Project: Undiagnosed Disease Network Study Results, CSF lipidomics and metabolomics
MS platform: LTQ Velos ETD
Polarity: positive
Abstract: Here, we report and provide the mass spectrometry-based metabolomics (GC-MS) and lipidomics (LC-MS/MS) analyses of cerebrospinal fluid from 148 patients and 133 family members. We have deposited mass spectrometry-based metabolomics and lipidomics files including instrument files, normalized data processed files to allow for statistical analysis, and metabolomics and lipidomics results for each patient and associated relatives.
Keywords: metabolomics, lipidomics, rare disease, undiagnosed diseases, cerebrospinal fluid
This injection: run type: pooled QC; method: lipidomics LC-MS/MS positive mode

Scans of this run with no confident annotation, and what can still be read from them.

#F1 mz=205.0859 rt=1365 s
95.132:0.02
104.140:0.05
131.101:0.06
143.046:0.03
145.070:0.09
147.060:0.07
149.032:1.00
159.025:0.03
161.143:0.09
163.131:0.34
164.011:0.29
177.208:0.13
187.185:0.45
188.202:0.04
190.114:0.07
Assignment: Ion formula probably C12H13O3+. This scan alone may not settle the call. Some main peaks are unassigned, so the spectrum may be mixed.

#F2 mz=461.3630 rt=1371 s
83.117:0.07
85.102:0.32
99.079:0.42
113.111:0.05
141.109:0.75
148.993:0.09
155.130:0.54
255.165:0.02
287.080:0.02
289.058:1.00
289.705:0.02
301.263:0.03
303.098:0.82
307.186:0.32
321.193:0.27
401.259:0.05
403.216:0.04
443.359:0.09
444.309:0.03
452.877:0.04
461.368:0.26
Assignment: Composition C29H49O4+; not identified further. This scan alone may not settle the call. Some main peaks are unassigned, so the spectrum may be mixed.

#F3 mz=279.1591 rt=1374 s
149.024:1.00 [C8H5O3+]
279.157:0.06 [C16H23O4+ precursor]
Assignment: Likely formula C16H22O4 ([M+H]+, ion C16H23O4+). Likely class: Benzene and substituted derivatives.
Structure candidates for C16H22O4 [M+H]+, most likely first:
Dibutyl phthalate, CCCCOC(=O)c1ccccc1C(=O)OCCCC 0.30
Diisobutyl phthalate, CC(C)COC(=O)c1ccccc1C(=O)OCC(C)C 0.06
Octyl hydrogen phthalate, CCCCCCCCOC(=O)c1ccccc1C(=O)O 0.06
other 0.58

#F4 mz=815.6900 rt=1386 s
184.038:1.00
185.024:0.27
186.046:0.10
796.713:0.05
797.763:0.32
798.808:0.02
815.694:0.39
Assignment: Tentatively the lipid SM 42:2;O2 (C47H93N2O6P, [M+H]+). The selected precursor is its M+2 isotope peak.

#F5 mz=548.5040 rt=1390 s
107.049:1.00 [C7H7O+]
121.065:0.03
149.060:0.75 [C9H9O2+]
163.112:0.13 [C11H15O+]
167.071:0.11 [C9H11O3+]
205.123:0.03
219.175:0.04
419.352:0.02
Assignment: Likely Irganox 1076, CCCCCCCCCCCCCCCCCCOC(=O)CCc1cc(C(C)(C)C)c(O)c(C(C)(C)C)c1 or a close isomer (C35H62O3, [M+NH4]+).
Structure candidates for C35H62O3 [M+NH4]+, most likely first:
Irganox 1076, CCCCCCCCCCCCCCCCCCOC(=O)CCc1cc(C(C)(C)C)c(O)c(C(C)(C)C)c1 0.82
other 0.18

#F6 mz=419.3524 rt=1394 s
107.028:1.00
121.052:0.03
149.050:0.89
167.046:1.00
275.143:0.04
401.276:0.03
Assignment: Ion formula probably C27H47O3+. This scan alone may not settle the call. Some main peaks are unassigned, so the spectrum may be mixed.

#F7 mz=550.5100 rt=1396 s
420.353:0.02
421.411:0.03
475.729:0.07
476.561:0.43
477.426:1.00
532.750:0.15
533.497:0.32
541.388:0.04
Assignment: Ion formula probably C35H66NO3+. The selected precursor is its M+2 isotope peak.

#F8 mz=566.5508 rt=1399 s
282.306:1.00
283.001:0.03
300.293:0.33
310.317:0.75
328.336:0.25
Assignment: Ion formula probably C36H72NO3+. Some main peaks are unassigned, so the spectrum may be mixed.
